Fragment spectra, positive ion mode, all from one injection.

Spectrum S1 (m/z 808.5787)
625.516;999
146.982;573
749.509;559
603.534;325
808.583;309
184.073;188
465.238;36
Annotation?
Tentative composition C44H84NNaO8P+. Class: Glycerophospholipids. Confidence 0.64. Eluted at 21.1 min.
Annotated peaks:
  146.982 C2H5NaO4P+
  603.534 C39H71O4+
  749.509 C41H75NaO8P+ (loss of C3H9N)
  808.583 C44H84NNaO8P+ (precursor)

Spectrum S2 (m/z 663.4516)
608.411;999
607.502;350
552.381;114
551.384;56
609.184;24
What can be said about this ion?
[M+H]+ of C42H63O4P, probably Tris(2,4-di-tert-butylphenyl)phosphate, CC(C)(C)c1ccc(OP(=O)(Oc2ccc(C(C)(C)C)cc2C(C)(C)C)Oc2ccc(C(C)(C)C)cc2C(C)(C)C)c(C(C)(C)C)c1. This scan alone may not settle the call. Confidence 0.78. Eluted at 21.1 min.
Possible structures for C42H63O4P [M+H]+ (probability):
  Tris(2,4-di-tert-butylphenyl)phosphate, CC(C)(C)c1ccc(OP(=O)(Oc2ccc(C(C)(C)C)cc2C(C)(C)C)Oc2ccc(C(C)(C)C)cc2C(C)(C)C)c(C(C)(C)C)c1: 0.78
  other: 0.22

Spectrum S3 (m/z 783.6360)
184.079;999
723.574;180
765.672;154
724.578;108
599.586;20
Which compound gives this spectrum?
The ion is C45H88N2O6P+. This scan alone may not settle the call. Some main peaks are unassigned, so the spectrum may be mixed. Eluted at 20.7 min.

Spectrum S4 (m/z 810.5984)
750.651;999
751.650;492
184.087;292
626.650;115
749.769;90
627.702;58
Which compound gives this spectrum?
Tentative composition C46H85NO8P+. This scan alone may not settle the call. Some main peaks are unassigned, so the spectrum may be mixed. Eluted at 20.9 min.

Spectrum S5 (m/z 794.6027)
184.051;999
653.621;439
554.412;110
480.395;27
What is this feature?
Tentatively the lipid PC O-38:5 (C46H84NO7P, [M+H]+). This scan alone may not settle the call. Confidence 0.66. Eluted at 21.1 min.
Annotated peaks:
  653.621 C45H81O2+

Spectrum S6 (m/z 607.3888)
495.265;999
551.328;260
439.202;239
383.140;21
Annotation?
Likely formula C38H55O4P ([M+H]+, ion C38H56O4P+). Confidence 0.88. Eluted at 21.2 min.
Possible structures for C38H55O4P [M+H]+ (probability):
  CC(C)(C)c1ccc(OP(=O)(Oc2ccc(C(C)(C)C)cc2C(C)(C)C)Oc2ccc(C(C)(C)C)cc2C(C)(C)C)cc1 (in silico): 0.16
  (2-tert-butylphenyl) bis(2,4-ditert-butylphenyl) phosphate, CC(C)(C)c1ccc(OP(=O)(Oc2ccccc2C(C)(C)C)Oc2ccc(C(C)(C)C)cc2C(C)(C)C)c(C(C)(C)C)c1: 0.04
  other: 0.80
Annotated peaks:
  439.202 C26H32O4P+
  495.265 C30H40O4P+
  551.328 C34H48O4P+ (loss of C4H8)

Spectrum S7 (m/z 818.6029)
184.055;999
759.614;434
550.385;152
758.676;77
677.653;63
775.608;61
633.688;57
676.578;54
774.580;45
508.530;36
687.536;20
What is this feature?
Tentative composition C48H85NO7P+. This scan alone may not settle the call. Some main peaks are unassigned, so the spectrum may be mixed. Eluted at 21.2 min.

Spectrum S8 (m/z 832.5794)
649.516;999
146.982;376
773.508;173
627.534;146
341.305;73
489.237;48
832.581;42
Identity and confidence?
Tentatively the lipid PC 38:4 (C46H84NO8P, [M+Na]+). Confidence 0.50. Eluted at 20.7 min.
Annotated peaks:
  146.982 C2H5NaO4P+
  341.305 C21H41O3+
  489.237 C25H39NaO6P+
  627.534 C41H71O4+
  773.508 C43H75NaO8P+ (loss of C3H9N)
  832.581 C46H84NNaO8P+ (precursor)

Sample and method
Acquired on: LTQ Velos ETD
This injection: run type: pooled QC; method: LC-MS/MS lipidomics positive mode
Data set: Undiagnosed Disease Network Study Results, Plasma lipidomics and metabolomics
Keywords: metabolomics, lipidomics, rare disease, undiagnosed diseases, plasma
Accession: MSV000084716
